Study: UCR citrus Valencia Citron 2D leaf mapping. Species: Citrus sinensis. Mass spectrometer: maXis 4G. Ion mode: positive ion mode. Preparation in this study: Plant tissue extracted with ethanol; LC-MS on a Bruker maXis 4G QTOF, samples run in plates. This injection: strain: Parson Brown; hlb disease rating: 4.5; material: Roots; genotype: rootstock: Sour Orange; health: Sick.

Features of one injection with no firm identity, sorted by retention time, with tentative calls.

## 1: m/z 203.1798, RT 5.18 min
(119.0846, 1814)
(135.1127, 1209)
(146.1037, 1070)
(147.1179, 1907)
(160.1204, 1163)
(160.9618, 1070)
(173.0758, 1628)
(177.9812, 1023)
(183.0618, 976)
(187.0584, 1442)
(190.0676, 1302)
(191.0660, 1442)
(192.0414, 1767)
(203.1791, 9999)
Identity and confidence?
Best ion formula, uncertain: C15H23+.

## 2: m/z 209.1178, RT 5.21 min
(119.0489, 810) <C8H7O+ (C4H10O2 lost)>
(133.0671, 296)
(151.0743, 770)
(153.0561, 1747) <C8H9O3+ (C4H8 lost)>
(162.0073, 353)
(162.0694, 328)
(163.0752, 673) <C10H11O2+ (C2H6O lost)>
(168.0778, 5712)
(169.0815, 503)
(177.0939, 308)
(179.0716, 754) <C10H11O3+ (C2H6 lost)>
(194.0940, 9999)
(195.0978, 738)
(209.1173, 9970) <C12H17O3+ (precursor)>
What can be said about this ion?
[M+H]+ of C12H16O3; best candidate, uncertain: Elemicin, C=CCc1cc(OC)c(OC)c(OC)c1. Confidence 0.52.
Structure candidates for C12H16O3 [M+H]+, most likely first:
  Elemicin, C=CCc1cc(OC)c(OC)c(OC)c1 0.52
  gamma-Asarone, C=CCc1cc(OC)c(OC)cc1OC 0.15
  1,2,3-trimethoxy-4-prop-2-enylbenzene, C=CCc1ccc(OC)c(OC)c1OC 0.05
  something else 0.28

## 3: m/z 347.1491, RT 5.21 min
(159.0813, 819) <C11H11O+>
(187.0415, 1257)
(189.0568, 857) <C11H9O3+>
(203.0316, 1124)
(229.0824, 743)
(231.0657, 1105) <C13H11O4+>
(245.0855, 1924)
(275.0975, 1200)
(287.0669, 819)
(287.1283, 9999) <C17H19O4+ (C2H4O2 lost)>
(288.1308, 781)
(299.1301, 895) <C18H19O4+ (CH4O2 lost)>
(329.1405, 5942) <C19H21O5+ (H2O lost)>
(347.1477, 4609) <C19H23O6+ (precursor)>
Identity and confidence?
Best ion formula, uncertain: C19H23O6+. Confidence 0.63.

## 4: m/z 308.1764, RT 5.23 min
(116.0494, 809) <C8H6N+ (piece *c1c[nH]c2ccccc12)>
(133.0983, 275)
(134.0598, 9999) <C8H8NO+ (piece *C(=O)c1ccccc1NC)>
(135.0633, 661)
(144.0816, 1042) <C10H10N+ (piece *CCc1c[nH]c2ccccc12)>
(175.1243, 270)
(252.2479, 222)
(257.0692, 211)
(290.1666, 270)
(308.1752, 5092) <C19H22N3O+ (precursor)>
Identity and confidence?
[M+H]+ of C19H21N3O, probably Evodiamide, CNc1ccccc1C(=O)N(C)CCc1c[nH]c2ccccc12. Confidence 0.73.
Structure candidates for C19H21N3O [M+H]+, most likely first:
  Evodiamide, CNc1ccccc1C(=O)N(C)CCc1c[nH]c2ccccc12 0.73
  something else 0.27

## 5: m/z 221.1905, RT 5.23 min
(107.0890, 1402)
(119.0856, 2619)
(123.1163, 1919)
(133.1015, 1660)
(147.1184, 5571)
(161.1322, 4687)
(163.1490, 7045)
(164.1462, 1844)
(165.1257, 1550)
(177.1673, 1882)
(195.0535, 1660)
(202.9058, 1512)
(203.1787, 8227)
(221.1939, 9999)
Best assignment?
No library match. Candidate ion formulas, none certain: C15H25O+, score 0.92. Under C15H25O+: fragment formulas: 203.1787 C15H23+, 163.1490 C12H19+, 161.1322 C12H17+, 147.1184 C11H15+, 133.1015 C10H13+, 123.1163 C9H15+, 119.0856 C9H11+.

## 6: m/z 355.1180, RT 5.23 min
(143.0470, 345)
(173.0602, 630) <C11H9O2+>
(193.0502, 4929) <C10H9O4+>
(194.0538, 644)
(202.0258, 1340)
(217.0500, 9691) <C12H9O4+>
(218.0555, 1576)
(233.0819, 329)
(235.0609, 6288) <C12H11O5+>
(236.0650, 803)
(337.0549, 455)
(337.1082, 9999) <C20H17O5+ (H2O lost)>
(338.1084, 1119)
(355.1176, 3242) <C20H19O6+ (precursor)>
Identity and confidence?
Ion C20H19O6+, likely [M+H]+ of C20H18O6; structure open. Confidence 0.87.

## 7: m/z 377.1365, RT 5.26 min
(135.0428, 1250) <C6H8NaO2+>
(137.0563, 249) <C6H10NaO2+>
(169.0126, 288)
(201.0862, 249)
(211.1120, 294)
(257.0785, 249) <C13H14NaO4+>
(265.0844, 4272)
(266.0872, 648)
(275.1613, 321)
(308.9135, 386)
(345.0617, 321)
(359.1535, 275)
(375.1089, 844)
(377.1357, 9999) <C21H22NaO5+ (precursor)>
Identity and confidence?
Ion C21H22NaO5+, likely [M+Na]+ of C21H22O5; structure open. A better scan would help confirm this. Confidence 0.83.

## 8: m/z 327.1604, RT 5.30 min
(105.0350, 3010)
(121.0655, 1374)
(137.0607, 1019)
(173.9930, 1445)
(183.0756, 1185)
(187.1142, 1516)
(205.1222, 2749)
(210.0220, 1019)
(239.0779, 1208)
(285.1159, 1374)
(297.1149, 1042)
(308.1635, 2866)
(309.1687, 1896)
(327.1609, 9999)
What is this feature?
Best ion formula, uncertain: C20H23O4+.

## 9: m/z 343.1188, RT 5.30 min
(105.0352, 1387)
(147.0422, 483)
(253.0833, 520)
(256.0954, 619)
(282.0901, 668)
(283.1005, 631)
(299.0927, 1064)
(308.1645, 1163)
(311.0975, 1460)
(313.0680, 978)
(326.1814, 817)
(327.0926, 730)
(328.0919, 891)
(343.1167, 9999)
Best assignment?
Composition C19H19O6+; not identified further. A better scan would help confirm this.

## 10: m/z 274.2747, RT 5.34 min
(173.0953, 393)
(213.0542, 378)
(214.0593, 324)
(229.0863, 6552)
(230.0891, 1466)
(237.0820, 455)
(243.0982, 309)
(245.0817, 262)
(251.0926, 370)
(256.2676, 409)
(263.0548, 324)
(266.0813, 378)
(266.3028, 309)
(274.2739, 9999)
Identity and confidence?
Best ion formula, uncertain: C16H36NO2+.

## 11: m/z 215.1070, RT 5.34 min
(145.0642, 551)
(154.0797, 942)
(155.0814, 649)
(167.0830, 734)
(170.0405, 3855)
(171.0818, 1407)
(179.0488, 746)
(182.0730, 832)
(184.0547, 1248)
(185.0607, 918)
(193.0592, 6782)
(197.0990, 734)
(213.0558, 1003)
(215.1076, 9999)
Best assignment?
Best ion formula, uncertain: C14H15O2+.

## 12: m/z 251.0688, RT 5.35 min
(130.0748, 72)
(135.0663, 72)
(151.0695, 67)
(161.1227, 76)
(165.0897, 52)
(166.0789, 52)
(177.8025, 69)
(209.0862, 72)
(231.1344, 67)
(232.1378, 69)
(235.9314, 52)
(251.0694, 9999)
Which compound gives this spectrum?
Best ion formula, uncertain: C14H12NaO3+. Another ion of the same compound would help confirm this.

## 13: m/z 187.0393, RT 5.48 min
(96.0553, 177)
(131.0496, 2459) <C9H7O+ (C2O2 lost)>
(132.0552, 260)
(133.0703, 155)
(158.9758, 211)
(159.0444, 1185) <C10H7O2+ (CO lost)>
(160.0528, 155)
(162.0538, 449)
(163.0349, 244)
(170.0415, 155)
(172.0400, 144)
(176.0688, 543)
(185.0631, 504)
(187.0385, 9999) <C11H7O3+ (precursor)>
Which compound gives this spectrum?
Ion C11H7O3+, likely [M+H]+ of C11H6O3; structure open. A better scan would help confirm this. Confidence 0.78.

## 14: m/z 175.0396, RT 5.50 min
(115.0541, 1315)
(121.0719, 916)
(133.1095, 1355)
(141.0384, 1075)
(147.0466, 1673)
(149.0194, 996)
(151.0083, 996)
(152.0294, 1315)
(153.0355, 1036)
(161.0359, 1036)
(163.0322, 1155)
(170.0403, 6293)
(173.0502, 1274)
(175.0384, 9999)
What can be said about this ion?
Composition C10H7O3+; not identified further. A better scan would help confirm this. Much of the strong signal is not assigned to this ion.

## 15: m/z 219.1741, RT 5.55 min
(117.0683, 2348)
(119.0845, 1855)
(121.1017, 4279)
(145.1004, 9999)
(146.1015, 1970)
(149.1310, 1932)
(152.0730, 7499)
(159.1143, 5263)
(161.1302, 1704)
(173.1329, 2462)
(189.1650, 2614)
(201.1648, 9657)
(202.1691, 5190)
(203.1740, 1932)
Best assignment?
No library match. No formula scored well. Losses from the precursor: H2O to 201.1648, CH2O to 189.1650, C2H6O to 173.1329. Small ions: 121.1017 C9H13+.

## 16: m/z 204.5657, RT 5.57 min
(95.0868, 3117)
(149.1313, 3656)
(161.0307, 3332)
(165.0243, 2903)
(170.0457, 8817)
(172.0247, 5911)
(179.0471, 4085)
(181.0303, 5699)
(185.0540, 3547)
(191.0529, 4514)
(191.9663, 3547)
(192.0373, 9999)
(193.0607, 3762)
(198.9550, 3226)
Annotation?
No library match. No formula scored well.

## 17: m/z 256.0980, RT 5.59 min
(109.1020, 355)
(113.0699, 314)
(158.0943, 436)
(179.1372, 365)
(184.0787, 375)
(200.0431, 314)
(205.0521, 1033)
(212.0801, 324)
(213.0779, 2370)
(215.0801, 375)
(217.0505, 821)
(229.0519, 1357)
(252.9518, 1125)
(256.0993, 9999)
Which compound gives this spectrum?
Best ion formula, uncertain: C15H14NO3+. A better scan would help confirm this.

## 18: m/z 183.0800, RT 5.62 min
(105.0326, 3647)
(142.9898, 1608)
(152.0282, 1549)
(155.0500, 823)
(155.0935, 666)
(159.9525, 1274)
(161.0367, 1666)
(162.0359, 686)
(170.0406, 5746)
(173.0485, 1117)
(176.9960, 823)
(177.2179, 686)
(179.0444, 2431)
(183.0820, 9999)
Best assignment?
Composition C13H11O+; not identified further. A better scan would help confirm this. Much of the strong signal is not assigned to this ion.

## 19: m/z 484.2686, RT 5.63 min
(189.0559, 5405) <C11H9O3+>
(229.0890, 3999)
(261.1639, 3515) <C20H21+>
(281.1189, 5014) <C18H17O3+>
(359.2394, 6469) <C26H31O+>
(360.1590, 3188)
(377.2450, 7157)
(378.2564, 2500)
(403.2246, 3764) <C27H31O3+ (CH7NO3 lost)>
(413.2689, 4921) <C26H37O4+ (C2HNO2 lost)>
(421.2372, 4733) <C27H33O4+ (CH5NO2 lost)>
(467.2400, 9999) <C28H35O6+ (NH3 lost)>
(468.2473, 2359)
(484.2708, 9623) <C28H38NO6+ (precursor)>
What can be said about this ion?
Best ion formula, uncertain: C28H38NO6+. Confidence 0.61.

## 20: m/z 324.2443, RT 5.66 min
(121.0246, 223)
(160.1004, 127)
(175.1239, 1092) <C11H15N2+ (piece *C(=N)c1ccc(N(CC)CC)cc1)>
(176.1253, 143)
(234.0354, 151)
(236.1157, 143)
(262.0493, 117)
(271.1017, 193)
(280.1806, 2096) <C18H22N3+ (C3H8 lost)>
(281.0777, 456)
(281.1863, 368)
(294.1931, 188)
(302.0699, 146)
(324.2440, 9999) <C21H30N3+ (precursor)>
What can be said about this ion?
[M+H]+ of C21H29N3, probably 4-[4-(diethylamino)benzenecarboximidoyl]-N,N-diethylaniline, CCN(CC)c1ccc(C(=N)c2ccc(N(CC)CC)cc2)cc1. Confidence 0.71.
Structure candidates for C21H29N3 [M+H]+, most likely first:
  4-[4-(diethylamino)benzenecarboximidoyl]-N,N-diethylaniline, CCN(CC)c1ccc(C(=N)c2ccc(N(CC)CC)cc2)cc1 0.71
  something else 0.29

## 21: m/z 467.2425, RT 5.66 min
(189.0538, 2237) <C11H9O3+>
(205.0993, 2116)
(206.1026, 2165)
(219.1176, 2869) <C17H15+>
(221.1320, 2943) <C17H17+>
(229.0881, 4331) <C14H13O3+>
(247.1515, 1872)
(261.1684, 2797) <C13H25O5+>
(279.1770, 2530) <C20H23O+>
(359.2407, 9999) <C26H31O+>
(361.2438, 2140)
(377.2507, 8175) <C26H33O2+ (C2H2O4 lost)>
(403.2252, 5182) <C27H31O3+ (CH2O2 + H2O lost)>
(421.2426, 3162)
Best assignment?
Best ion formula, uncertain: C28H35O6+. Confidence 0.84.

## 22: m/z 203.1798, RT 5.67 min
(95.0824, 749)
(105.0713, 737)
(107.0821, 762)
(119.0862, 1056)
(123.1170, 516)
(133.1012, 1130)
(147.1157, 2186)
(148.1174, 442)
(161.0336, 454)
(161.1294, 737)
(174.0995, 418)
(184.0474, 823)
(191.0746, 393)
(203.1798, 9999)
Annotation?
Composition C15H23+; not identified further.

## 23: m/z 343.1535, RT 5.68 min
(163.0742, 1056)
(165.0180, 9330) <C8H5O4+>
(175.0741, 563)
(183.0288, 2324) <C8H7O5+>
(212.8951, 722)
(234.8994, 687)
(243.0661, 810) <C14H11O4+>
(262.0825, 633)
(285.0784, 3838) <C16H13O5+ (C4H10 lost)>
(286.0851, 1127)
(301.1545, 598)
(311.1297, 1232) <C19H19O4+ (CH4O lost)>
(334.1249, 951)
(341.1398, 9999)
What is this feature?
Ion C20H23O5+, likely [M+H]+ of C20H22O5; structure open. Confidence 0.82.
Structure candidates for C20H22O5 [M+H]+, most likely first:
  CC(C)(C)Cc1c(O)cc(O)c2c1OC(c1ccc(O)cc1)CC2=O 0.07
  CC(C)=CCc1c(O)cc(O)c2c1OC(C1C=CC(O)=CC1)CC2=O 0.05
  CC(C)CCc1c(O)cc(O)c2c1OC(c1ccc(O)cc1)CC2=O 0.04
  5,7-dihydroxy-2-(4-hydroxyphenyl)-8-pentylchroman-4-one, CCCCCc1c(O)cc(O)c2c1OC(c1ccc(O)cc1)CC2=O 0.04
  something else 0.80

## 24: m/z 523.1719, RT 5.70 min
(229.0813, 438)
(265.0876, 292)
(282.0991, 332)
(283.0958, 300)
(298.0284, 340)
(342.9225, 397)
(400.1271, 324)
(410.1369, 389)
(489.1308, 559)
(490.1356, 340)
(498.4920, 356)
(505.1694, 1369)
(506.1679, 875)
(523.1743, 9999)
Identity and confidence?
Best ion formula, uncertain: C30H28NaO7+. A better scan would help confirm this.

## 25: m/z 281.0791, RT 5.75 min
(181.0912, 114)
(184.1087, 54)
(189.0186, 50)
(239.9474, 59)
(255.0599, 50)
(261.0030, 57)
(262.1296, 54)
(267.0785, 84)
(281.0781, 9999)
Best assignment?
Best ion formula, uncertain: C15H14NaO4+. A better scan would help confirm this.

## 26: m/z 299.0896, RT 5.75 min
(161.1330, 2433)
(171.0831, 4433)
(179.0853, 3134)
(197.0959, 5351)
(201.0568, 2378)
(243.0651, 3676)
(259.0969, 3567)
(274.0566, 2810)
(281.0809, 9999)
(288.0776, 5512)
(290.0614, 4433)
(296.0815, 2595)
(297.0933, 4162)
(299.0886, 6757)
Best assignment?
Best ion formula, uncertain: C15H16NaO5+. A better scan would help confirm this. Much of the strong signal is not assigned to this ion.

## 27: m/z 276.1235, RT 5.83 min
(147.1007, 571)
(213.0522, 819)
(227.0703, 1581) <C14H11O3+ (CH7NO lost)>
(229.0441, 724)
(231.9334, 552)
(234.9536, 1809)
(245.0850, 648)
(253.0215, 533)
(257.9690, 571)
(259.0974, 9999) <C15H15O4+ (NH3 lost)>
(260.0971, 1181)
(260.9351, 685)
(273.0776, 609)
(274.2759, 2629)
Best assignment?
Best ion formula, uncertain: C15H18NO4+. Confidence 0.87.

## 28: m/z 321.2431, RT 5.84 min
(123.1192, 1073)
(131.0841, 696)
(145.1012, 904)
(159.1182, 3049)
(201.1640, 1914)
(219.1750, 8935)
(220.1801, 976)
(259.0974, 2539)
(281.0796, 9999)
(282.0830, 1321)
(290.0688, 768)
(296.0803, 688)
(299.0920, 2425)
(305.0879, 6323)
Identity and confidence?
Ion C20H33O3+, likely [M+H]+ of C20H32O3; structure open. Much of the strong signal is not assigned to this ion.

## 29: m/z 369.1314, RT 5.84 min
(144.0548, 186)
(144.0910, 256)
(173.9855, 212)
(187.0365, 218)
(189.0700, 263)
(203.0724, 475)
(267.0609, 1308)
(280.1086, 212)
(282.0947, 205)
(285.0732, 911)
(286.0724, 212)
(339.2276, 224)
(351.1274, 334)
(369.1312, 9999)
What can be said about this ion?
Best ion formula, uncertain: C19H22NaO6+.
